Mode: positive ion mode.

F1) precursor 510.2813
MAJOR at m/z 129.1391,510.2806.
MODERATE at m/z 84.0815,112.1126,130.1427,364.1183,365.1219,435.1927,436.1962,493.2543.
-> C28H37N4O5+; most likely C28H36N4O5 as [M+H]+. No structure assigned. What was isolated is the M+1 isotope of that ion. RT 7.2 min.

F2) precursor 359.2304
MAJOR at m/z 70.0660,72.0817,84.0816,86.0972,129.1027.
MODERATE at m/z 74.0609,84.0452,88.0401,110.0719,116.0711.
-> Fragment formulas: 129.1027 C6H13N2O+, 86.0972 C5H12N+, 84.0816 C5H10N+. C16H31N4O5+; most likely C16H30N4O5 as [M+H]+. No structure assigned. RT 7.2 min.

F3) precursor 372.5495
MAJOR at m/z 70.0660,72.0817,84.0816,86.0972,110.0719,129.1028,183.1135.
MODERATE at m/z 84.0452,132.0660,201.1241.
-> Small ions: 132.0660 C5H10NO3+, 86.0972 C5H12N+, 84.0816 C5H10N+, 72.0817 C4H10N+, 70.0660 C4H8N+. Possible markers: 86.0972 (leucine or isoleucine immonium), 84.0816 (lysine or pipecolate immonium), 70.0660 (proline immonium). No confident formula. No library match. RT 7.2 min.

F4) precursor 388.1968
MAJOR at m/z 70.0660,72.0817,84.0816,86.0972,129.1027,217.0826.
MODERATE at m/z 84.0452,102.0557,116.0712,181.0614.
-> Small ions: 86.0972 C5H12N+, 84.0816 C5H10N+, 84.0452 C4H6NO+, 72.0817 C4H10N+, 70.0660 C4H8N+. Possible markers: 86.0972 (leucine or isoleucine immonium), 84.0816 (lysine or pipecolate immonium), 84.0452 (glutamate or glutamine fragment). No confident formula. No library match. RT 7.3 min.

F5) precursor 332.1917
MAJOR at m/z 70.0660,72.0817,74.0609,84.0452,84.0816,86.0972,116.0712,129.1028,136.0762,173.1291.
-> Small ions: 86.0972 C5H12N+, 84.0816 C5H10N+, 74.0609 C3H8NO+, 72.0817 C4H10N+, 70.0660 C4H8N+. Possible markers: 86.0972 (leucine or isoleucine immonium), 84.0816 (lysine or pipecolate immonium), 70.0660 (proline immonium). No confident formula. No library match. RT 7.3 min.

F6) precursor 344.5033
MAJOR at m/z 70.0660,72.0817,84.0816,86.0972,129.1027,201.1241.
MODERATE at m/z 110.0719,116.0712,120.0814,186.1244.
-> Small ions: 120.0814 C8H10N+, 86.0972 C5H12N+, 84.0816 C5H10N+, 72.0817 C4H10N+, 70.0660 C4H8N+. Possible markers: 120.0814 (phenylalanine immonium), 86.0972 (leucine or isoleucine immonium), 84.0816 (lysine or pipecolate immonium). No confident formula. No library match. RT 7.3 min.

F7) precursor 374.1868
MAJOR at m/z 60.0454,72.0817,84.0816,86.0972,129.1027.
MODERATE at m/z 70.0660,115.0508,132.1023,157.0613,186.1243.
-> Small ions: 86.0972 C5H12N+, 84.0816 C5H10N+, 72.0817 C4H10N+, 70.0660 C4H8N+, 60.0454 C2H6NO+. Possible markers: 86.0972 (leucine or isoleucine immonium), 84.0816 (lysine or pipecolate immonium), 70.0660 (proline immonium). Tentative formulas, best first: C15H28N5O4S+ (score 0.10, explains 97%). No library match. RT 7.3 min.

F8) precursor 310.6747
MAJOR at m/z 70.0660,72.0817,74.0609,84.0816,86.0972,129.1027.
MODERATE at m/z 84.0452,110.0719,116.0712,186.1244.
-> Small ions: 86.0972 C5H12N+, 84.0816 C5H10N+, 74.0609 C3H8NO+, 72.0817 C4H10N+, 70.0660 C4H8N+. Possible markers: 86.0972 (leucine or isoleucine immonium), 84.0816 (lysine or pipecolate immonium), 70.0660 (proline immonium). No confident formula. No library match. RT 7.4 min.

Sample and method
Species: Mus musculus
Instrument: Q-Exactive
Study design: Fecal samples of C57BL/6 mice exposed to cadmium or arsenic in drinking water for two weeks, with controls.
Sample: medium: drinking water; method: nanoLC Q-Exactive positive DDA; material: feces; time: 2 weeks exposure; strain: C57BL/6
Data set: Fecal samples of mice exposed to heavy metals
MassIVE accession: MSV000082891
